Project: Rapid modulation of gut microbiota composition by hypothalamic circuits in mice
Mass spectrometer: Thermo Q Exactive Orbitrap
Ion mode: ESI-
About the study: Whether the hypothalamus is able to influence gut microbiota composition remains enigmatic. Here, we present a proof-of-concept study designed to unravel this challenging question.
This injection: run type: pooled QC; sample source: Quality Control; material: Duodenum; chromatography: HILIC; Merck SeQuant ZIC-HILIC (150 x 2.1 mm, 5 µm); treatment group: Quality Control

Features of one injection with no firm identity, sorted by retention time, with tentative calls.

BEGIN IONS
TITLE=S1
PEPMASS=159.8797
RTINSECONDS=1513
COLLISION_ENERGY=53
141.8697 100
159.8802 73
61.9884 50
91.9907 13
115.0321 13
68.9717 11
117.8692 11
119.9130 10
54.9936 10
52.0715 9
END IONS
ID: Mass differences fit H2O to 141.8697, C2H2O to 117.8692. No formula scored well. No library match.

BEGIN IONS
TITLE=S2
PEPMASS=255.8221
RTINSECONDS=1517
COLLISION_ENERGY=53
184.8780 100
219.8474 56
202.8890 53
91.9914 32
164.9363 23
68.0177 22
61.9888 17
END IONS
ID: Reads as inorganic or metal-containing ion.

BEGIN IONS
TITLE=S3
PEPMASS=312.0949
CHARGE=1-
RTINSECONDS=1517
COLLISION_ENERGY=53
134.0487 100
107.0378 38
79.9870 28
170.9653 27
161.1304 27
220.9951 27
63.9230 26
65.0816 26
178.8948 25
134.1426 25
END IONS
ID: [M+HCOO]- of C10H13N5O4; a weak lead is Adenosine, Nc1ncnc2c1ncn2C1OC(CO)C(O)C1O or something close to it. Some main peaks are unassigned, so the spectrum may be mixed.

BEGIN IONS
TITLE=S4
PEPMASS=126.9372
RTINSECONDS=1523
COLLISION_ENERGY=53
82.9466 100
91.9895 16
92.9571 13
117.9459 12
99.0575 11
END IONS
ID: Reads as inorganic or metal-containing ion.

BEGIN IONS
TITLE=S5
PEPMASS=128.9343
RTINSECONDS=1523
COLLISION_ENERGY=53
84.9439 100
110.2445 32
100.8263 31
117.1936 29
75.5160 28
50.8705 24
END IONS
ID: Reads as inorganic or metal-containing ion. This scan alone may not settle the call. The spectrum may be mixed.

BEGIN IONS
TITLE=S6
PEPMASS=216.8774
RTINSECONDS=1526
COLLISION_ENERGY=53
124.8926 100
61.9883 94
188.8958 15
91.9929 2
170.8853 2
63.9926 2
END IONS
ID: Reads as inorganic or metal-containing ion.

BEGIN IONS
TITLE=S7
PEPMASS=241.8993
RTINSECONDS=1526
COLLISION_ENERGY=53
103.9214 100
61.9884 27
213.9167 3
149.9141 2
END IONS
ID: Reads as inorganic or metal-containing ion.

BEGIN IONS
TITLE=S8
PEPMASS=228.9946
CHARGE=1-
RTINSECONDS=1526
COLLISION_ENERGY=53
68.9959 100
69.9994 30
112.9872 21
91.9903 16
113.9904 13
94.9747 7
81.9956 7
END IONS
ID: The ion is C4H3F6O4-. This scan alone may not settle the call.
Peak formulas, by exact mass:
m/z 68.9959 CF3- (loss of C3H3F3O4)

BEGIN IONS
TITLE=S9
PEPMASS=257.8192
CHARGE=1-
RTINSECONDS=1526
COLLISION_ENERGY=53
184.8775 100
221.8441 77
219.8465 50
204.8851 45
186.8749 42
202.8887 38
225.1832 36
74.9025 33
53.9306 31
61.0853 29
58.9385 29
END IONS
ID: Reads as inorganic or metal-containing ion.

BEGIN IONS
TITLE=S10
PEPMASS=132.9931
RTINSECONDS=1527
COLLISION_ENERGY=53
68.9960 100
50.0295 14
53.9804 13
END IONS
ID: Best ion formula, uncertain: C7HO3-. This scan alone may not settle the call. Some main peaks are unassigned, so the spectrum may be mixed. The spectrum may be mixed.

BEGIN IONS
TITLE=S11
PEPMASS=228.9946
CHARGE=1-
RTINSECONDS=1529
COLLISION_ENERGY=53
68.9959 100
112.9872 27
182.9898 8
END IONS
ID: Best ion formula, uncertain: C4H3F6O4-.
Peak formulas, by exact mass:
m/z 68.9959 CF3- (loss of C3H3F3O4)
m/z 182.9898 C3HF6O2- (loss of CH2O2)

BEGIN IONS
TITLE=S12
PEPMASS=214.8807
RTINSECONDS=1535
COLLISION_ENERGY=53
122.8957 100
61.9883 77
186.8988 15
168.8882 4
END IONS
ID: Reads as inorganic or metal-containing ion.

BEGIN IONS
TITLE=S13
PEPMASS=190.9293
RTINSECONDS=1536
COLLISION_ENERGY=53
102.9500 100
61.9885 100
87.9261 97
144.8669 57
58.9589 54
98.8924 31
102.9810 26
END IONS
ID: Reads as inorganic or metal-containing ion.

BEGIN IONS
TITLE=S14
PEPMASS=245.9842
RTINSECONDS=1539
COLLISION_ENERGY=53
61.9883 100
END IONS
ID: Tentative formulas, best first: C4H9NO7PS- (score 0.34, explains 63%). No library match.

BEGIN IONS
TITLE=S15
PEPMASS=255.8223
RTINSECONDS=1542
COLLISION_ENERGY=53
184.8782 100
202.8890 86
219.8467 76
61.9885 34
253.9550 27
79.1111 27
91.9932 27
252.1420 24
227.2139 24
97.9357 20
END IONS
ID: Reads as inorganic or metal-containing ion.

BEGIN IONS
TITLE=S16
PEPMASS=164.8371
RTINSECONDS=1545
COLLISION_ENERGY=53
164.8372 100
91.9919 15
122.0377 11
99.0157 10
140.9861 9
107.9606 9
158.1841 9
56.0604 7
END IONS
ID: Reads as inorganic or metal-containing ion. This scan alone may not settle the call.

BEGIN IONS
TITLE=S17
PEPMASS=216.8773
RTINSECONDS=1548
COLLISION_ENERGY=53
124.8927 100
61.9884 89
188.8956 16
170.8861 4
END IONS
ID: Reads as inorganic or metal-containing ion.

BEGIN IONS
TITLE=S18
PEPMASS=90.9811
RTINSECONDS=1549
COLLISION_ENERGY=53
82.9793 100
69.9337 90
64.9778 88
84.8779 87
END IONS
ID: Reads as inorganic or metal-containing ion. The spectrum may be mixed.

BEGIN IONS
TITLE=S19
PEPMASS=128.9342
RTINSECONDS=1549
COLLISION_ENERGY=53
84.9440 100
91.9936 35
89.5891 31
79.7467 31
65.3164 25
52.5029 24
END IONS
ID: Reads as inorganic or metal-containing ion. This scan alone may not settle the call. The spectrum may be mixed.

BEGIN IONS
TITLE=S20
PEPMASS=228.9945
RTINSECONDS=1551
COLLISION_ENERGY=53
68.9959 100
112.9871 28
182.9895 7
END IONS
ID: Best ion formula, uncertain: C4H3F6O4-.
Peak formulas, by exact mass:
m/z 68.9959 CF3- (loss of C3H3F3O4)
m/z 182.9895 C3HF6O2- (loss of CH2O2)

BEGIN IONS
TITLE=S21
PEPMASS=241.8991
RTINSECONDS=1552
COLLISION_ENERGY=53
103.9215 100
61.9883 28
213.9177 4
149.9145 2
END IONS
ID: Reads as inorganic or metal-containing ion.

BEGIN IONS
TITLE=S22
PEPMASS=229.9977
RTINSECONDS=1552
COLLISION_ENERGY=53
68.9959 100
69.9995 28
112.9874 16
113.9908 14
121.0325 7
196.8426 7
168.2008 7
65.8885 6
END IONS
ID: Best ion formula, uncertain: C4H3F6O4-. What was isolated is the M+1 isotope of that ion.
